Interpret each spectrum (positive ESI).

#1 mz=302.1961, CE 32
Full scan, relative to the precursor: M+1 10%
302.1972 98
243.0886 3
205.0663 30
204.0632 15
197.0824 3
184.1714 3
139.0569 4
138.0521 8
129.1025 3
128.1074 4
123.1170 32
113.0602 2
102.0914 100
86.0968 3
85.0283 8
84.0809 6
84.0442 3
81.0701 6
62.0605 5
Ion formula probably C15H28NO5+. Eluted at 4.2 min.
Annotated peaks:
  m/z 62.0605 C2H8NO+
  m/z 81.0701 C6H9+
  m/z 84.0809 C5H10N+
  m/z 85.0283 C4H5O2+
  m/z 102.0914 C5H12NO+
  m/z 123.1170 C9H15+
  m/z 302.1972 C15H28NO5+ (precursor)

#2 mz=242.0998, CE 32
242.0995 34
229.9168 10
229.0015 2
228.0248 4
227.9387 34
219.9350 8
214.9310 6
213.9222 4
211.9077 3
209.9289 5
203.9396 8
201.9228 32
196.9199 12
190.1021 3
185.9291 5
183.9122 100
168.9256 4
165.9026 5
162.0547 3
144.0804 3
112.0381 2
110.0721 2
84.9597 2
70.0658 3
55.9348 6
Composition C9H17NNaO5+; not identified further. Much of the strong signal is not assigned to this ion. The spectrum may be mixed. Eluted at 4.2 min.

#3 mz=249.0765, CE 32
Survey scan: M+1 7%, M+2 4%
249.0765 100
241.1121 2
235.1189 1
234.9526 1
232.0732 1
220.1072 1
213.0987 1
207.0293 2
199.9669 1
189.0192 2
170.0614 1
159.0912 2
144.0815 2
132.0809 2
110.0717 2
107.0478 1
Neutral losses: C3H6 to 207.0293. Small ions: 110.0717 C5H8N3+. Formula: undetermined. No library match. Eluted at 4.2 min.

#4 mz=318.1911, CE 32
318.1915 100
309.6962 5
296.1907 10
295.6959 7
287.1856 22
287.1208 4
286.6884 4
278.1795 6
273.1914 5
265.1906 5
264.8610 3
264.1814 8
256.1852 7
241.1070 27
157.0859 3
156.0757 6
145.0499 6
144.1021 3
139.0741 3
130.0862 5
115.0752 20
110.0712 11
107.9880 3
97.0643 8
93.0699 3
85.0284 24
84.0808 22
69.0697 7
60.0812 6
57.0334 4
C15H28NO6+; most likely C15H27NO6 as [M+H]+. No structure assigned. The spectrum may be mixed. Eluted at 4.2 min.
Annotated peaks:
  m/z 57.0334 C3H5O+
  m/z 60.0812 C3H10N+
  m/z 69.0697 C5H9+
  m/z 84.0808 C5H10N+
  m/z 85.0284 C4H5O2+
  m/z 93.0699 C7H9+
  m/z 97.0643 C6H9O+
  m/z 115.0752 C6H11O2+
  m/z 130.0862 C6H12NO2+
  m/z 144.1021 C7H14NO2+
  m/z 145.0499 C6H9O4+
  m/z 157.0859 C8H13O3+
  m/z 241.1070 C12H17O5+ (C3H11NO lost)
  m/z 264.1814 C12H26NO5+ (C3H2O lost)
  m/z 318.1915 C15H28NO6+ (precursor)

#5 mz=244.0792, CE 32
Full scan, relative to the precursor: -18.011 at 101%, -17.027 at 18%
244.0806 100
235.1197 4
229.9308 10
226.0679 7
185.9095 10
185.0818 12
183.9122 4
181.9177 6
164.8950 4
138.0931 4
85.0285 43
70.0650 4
Tentatively N-acetylglucosamine, CC(=O)NC1C(O)OC(CO)C(O)C1O or a related isomer (C8H15NO6, [M+Na]+). Class: Organooxygen compounds. Eluted at 4.2 min.
Annotated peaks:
  m/z 70.0650 C4H8N+
  m/z 85.0285 C4H5O2+
  m/z 226.0679 C8H13NNaO5+ (H2O lost)
  m/z 244.0806 C8H15NNaO6+ (precursor)

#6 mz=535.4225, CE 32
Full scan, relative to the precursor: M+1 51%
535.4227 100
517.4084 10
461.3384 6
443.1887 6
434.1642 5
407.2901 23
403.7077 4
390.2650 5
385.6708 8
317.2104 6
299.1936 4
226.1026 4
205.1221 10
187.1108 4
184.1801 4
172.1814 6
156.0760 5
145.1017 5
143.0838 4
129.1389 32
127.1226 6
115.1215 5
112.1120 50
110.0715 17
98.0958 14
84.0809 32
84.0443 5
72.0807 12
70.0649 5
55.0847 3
Ion formula probably C30H55N4O4+. Eluted at 4.2 min.
Annotated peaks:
  m/z 70.0649 C4H8N+
  m/z 72.0807 C4H10N+
  m/z 84.0443 C4H6NO+
  m/z 84.0809 C5H10N+
  m/z 98.0958 C6H12N+
  m/z 110.0715 C5H8N3+
  m/z 112.1120 C7H14N+
  m/z 127.1226 C7H15N2+
  m/z 129.1389 C7H17N2+
  m/z 145.1017 C11H13+
  m/z 156.0760 C6H10N3O2+
  m/z 172.1814 C9H22N3+
  m/z 184.1801 C10H22N3+
  m/z 205.1221 C13H17O2+
  m/z 390.2650 C23H36NO4+
  m/z 407.2901 C23H39N2O4+
  m/z 461.3384 C27H45N2O4+ (C3H10N2 lost)
  m/z 535.4227 C30H55N4O4+ (precursor)

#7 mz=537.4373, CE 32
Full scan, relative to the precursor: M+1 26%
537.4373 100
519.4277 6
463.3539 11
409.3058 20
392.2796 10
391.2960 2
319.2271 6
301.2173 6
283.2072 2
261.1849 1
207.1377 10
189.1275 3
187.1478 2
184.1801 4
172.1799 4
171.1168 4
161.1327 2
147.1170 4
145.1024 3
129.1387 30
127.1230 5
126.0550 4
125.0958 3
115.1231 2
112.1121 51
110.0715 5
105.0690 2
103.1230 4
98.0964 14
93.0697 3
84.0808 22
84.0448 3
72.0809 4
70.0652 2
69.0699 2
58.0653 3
Neutral losses: H2O to 519.4277. Ranked ion formulas (unconfirmed): C30H57N4O4+ (89% of fragment height). The first would be C30H56N4O4 as [M+H]+. Under C30H57N4O4+: assigned ions: 519.4277 C30H55N4O3+, 463.3539 C27H47N2O4+, 409.3058 C23H41N2O4+, 392.2796 C23H38NO4+, 391.2960 C23H39N2O3+, 319.2271 C20H31O3+, 207.1377 C13H19O2+, 189.1275 C13H17O+, 184.1801 C10H22N3+, 171.1168 C13H15+, 147.1170 C11H15+, 129.1387 C7H17N2+, 127.1230 C7H15N2+, 126.0550 C6H8NO2+, 125.0958 C8H13O+, 115.1231 C6H15N2+, 112.1121 C7H14N+, 110.0715 C5H8N3+, 103.1230 C5H15N2+, 98.0964 C6H12N+, 93.0697 C7H9+, 84.0808 C5H10N+, 84.0448 C4H6NO+, 72.0809 C4H10N+, 69.0699 C5H9+, 58.0653 C3H8N+. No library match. Eluted at 4.3 min.

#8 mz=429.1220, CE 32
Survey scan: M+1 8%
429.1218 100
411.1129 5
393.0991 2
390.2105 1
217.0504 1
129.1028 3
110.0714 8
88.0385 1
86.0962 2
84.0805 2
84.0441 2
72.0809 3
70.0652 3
Neutral losses: H2O to 411.1129. Ranked ion formulas (unconfirmed): C18H15F2N8O3+ (95% of fragment height); C23H18ClN6O+ (87% of fragment height). Under C18H15F2N8O3+: fragments: 411.1129 C18H13F2N8O2+, 110.0714 C5H8N3+, 88.0385 C3H6NO2+, 84.0805 C5H10N+, 84.0441 C4H6NO+, 72.0809 C4H10N+, 70.0652 C4H8N+. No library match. Eluted at 4.3 min.

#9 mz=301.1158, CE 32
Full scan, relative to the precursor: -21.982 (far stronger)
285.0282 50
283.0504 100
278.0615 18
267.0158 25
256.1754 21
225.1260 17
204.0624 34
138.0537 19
Composition C14H18N2NaO4+; not identified further. A better scan would help confirm this. Eluted at 4.3 min.

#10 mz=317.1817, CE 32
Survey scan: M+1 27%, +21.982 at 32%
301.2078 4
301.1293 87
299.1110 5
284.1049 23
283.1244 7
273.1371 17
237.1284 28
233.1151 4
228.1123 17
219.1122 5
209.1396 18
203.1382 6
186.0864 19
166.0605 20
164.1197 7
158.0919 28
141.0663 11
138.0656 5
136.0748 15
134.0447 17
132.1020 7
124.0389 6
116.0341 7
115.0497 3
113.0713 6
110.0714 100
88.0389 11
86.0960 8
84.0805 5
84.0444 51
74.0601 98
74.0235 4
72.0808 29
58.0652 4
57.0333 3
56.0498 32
C13H25N4O5+; most likely C13H24N4O5 as [M+H]+. No structure assigned. Class: Polypeptides. A better scan would help confirm this. Eluted at 4.3 min.
Ranked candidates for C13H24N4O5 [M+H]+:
  Asn-Ala-Leu, CC(C)CC(NC(=O)C(C)NC(=O)C(N)CC(N)=O)C(=O)O, p=0.17
  Asn-Ala-Ile, CCC(C)C(NC(=O)C(C)NC(=O)C(N)CC(N)=O)C(=O)O, p=0.10
  other, p=0.73
Annotated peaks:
  m/z 56.0498 C3H6N+
  m/z 58.0652 C3H8N+
  m/z 72.0808 C4H10N+
  m/z 74.0601 C3H8NO+
  m/z 84.0444 C4H6NO+
  m/z 84.0805 C5H10N+
  m/z 86.0960 C5H12N+
  m/z 88.0389 C3H6NO2+
  m/z 110.0714 C5H8N3+
  m/z 113.0713 C5H9N2O+
  m/z 116.0341 C4H6NO3+
  m/z 124.0389 C6H6NO2+
  m/z 132.1020 C6H14NO2+
  m/z 134.0447 C4H8NO4+
  m/z 138.0656 C6H8N3O+
  m/z 141.0663 C6H9N2O2+
  m/z 158.0919 C6H12N3O2+
  m/z 166.0605 C7H8N3O2+
  m/z 203.1382 C9H19N2O3+
  m/z 209.1396 C10H17N4O+
  m/z 219.1122 C12H15N2O2+ (CH10N2O3 lost)

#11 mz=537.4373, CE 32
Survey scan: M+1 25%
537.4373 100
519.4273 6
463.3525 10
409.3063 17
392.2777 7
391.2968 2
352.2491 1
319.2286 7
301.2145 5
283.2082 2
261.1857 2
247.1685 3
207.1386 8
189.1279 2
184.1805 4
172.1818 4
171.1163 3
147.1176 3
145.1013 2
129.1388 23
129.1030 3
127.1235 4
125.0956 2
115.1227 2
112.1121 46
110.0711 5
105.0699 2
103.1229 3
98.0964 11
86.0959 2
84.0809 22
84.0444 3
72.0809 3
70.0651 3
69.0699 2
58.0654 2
Neutral losses: H2O to 519.4273. Small ions: 129.1388 C7H17N2+, 127.1235 C7H15N2+, 112.1121 C7H14N+, 110.0711 C5H8N3+, 105.0699 C8H9+, 103.1229 C5H15N2+, 98.0964 C6H12N+, 84.0809 C5H10N+, 84.0444 C4H6NO+, 72.0809 C4H10N+, 70.0651 C4H8N+, 58.0654 C3H8N+. Ranked ion formulas (unconfirmed): C30H57N4O4+ (85% of fragment height). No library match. Eluted at 4.3 min.

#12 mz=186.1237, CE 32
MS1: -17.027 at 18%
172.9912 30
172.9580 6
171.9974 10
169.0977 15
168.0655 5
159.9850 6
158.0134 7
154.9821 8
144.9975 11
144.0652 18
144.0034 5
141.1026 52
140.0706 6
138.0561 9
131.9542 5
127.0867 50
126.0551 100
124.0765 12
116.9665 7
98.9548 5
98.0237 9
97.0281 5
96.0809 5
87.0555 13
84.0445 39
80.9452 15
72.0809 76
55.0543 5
Ion formula probably C8H16N3O2+. A better scan would help confirm this. Eluted at 4.4 min.
Ranked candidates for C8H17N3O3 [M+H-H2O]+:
  2-amino-N-(2-hydroxy-2-methylpropyl)butanediamide, CC(C)(O)CNC(=O)C(N)CC(N)=O, p=0.10
  other, p=0.90
Annotated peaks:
  m/z 55.0543 C4H7+
  m/z 72.0809 C4H10N+
  m/z 84.0445 C4H6NO+
  m/z 87.0555 C3H7N2O+ (C5H9NO lost)
  m/z 96.0809 C6H10N+ (C2H6N2O2 lost)
  m/z 97.0281 C5H5O2+ (C3H11N3 lost)
  m/z 98.0237 C4H4NO2+ (C4H12N2 lost)
  m/z 124.0765 C7H10NO+ (CH6N2O lost)
  m/z 126.0551 C6H8NO2+ (C2H8N2 lost)
  m/z 127.0867 C6H11N2O+ (C2H5NO lost)
  m/z 140.0706 C7H10NO2+ (CH6N2 lost)
  m/z 141.1026 C7H13N2O+ (CH3NO lost)
  m/z 169.0977 C8H13N2O2+ (NH3 lost)

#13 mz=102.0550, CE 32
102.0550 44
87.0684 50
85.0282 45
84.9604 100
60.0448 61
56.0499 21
Composition C4H8NO2+; not identified further. Possibly formed in the source. The spectrum may be mixed. Eluted at 4.4 min.

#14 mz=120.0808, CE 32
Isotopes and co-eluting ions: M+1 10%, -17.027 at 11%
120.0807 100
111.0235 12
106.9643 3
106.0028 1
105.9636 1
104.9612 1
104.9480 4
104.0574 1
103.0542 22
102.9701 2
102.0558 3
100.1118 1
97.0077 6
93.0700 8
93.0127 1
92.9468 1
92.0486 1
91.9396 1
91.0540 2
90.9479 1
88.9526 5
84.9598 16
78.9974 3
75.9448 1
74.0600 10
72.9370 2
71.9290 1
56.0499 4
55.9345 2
Composition C8H10N+; not identified further. A better scan would help confirm this. Eluted at 4.4 min.

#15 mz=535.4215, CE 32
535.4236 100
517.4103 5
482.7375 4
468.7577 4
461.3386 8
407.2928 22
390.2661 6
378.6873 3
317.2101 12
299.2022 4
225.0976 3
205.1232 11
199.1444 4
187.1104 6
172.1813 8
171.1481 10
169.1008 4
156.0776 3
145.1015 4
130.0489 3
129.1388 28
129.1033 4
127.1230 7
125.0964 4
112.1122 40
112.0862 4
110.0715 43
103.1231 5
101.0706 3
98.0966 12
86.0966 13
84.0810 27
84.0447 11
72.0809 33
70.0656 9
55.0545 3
Ion formula probably C30H55N4O4+. The spectrum may be mixed. Eluted at 4.5 min.
Annotated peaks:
  m/z 55.0545 C4H7+
  m/z 70.0656 C4H8N+
  m/z 72.0809 C4H10N+
  m/z 84.0447 C4H6NO+
  m/z 84.0810 C5H10N+
  m/z 86.0966 C5H12N+
  m/z 98.0966 C6H12N+
  m/z 101.0706 C4H9N2O+
  m/z 103.1231 C5H15N2+
  m/z 110.0715 C5H8N3+
  m/z 112.0862 C5H10N3+
  m/z 112.1122 C7H14N+
  m/z 125.0964 C8H13O+
  m/z 127.1230 C7H15N2+
  m/z 129.1033 C6H13N2O+
  m/z 129.1388 C7H17N2+
  m/z 145.1015 C11H13+
  m/z 156.0776 C6H10N3O2+
  m/z 169.1008 C13H13+
  m/z 172.1813 C9H22N3+
  m/z 187.1104 C11H13N3+•
  m/z 199.1444 C10H19N2O2+
  m/z 205.1232 C13H17O2+
  m/z 225.0976 C9H13N4O3+
  m/z 317.2101 C18H27N3O2+•
  m/z 461.3386 C27H45N2O4+ (C3H10N2 lost)
  m/z 517.4103 C30H53N4O3+ (H2O lost)
  m/z 535.4236 C30H55N4O4+ (precursor)

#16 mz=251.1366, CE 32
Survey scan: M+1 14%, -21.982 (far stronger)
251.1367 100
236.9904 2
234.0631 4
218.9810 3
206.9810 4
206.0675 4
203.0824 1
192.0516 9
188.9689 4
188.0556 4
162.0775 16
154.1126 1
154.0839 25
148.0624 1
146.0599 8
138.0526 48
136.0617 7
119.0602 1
C11H20N2NaO3+; most likely C11H20N2O3 as [M+Na]+. No structure assigned. Class: Carboxylic acids and derivatives. A better scan would help confirm this. Eluted at 4.5 min.
Ranked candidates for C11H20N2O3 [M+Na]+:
  Leucylproline, CC(C)CC(N)C(=O)N1CCCC1C(=O)O, p=0.09
  H-Ile-Pro-OH, CCC(C)C(N)C(=O)N1CCCC1C(=O)O, p=0.08
  Pro-ile, CCC(C)C(NC(=O)C1CCCN1)C(=O)O, p=0.06
  other, p=0.77
Annotated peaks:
  m/z 138.0526 C5H9NNaO2+
  m/z 146.0599 C9H8NO+
  m/z 154.0839 C6H13NNaO2+ (C5H7NO lost)
  m/z 251.1367 C11H20N2NaO3+ (precursor)

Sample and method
Species: Homo sapiens
MS platform: Thermo Q Exactive HF-X Orbitrap
Clinical group: normal semen quality
Material: seminal plasma
Birth outcome: Not-live birth
This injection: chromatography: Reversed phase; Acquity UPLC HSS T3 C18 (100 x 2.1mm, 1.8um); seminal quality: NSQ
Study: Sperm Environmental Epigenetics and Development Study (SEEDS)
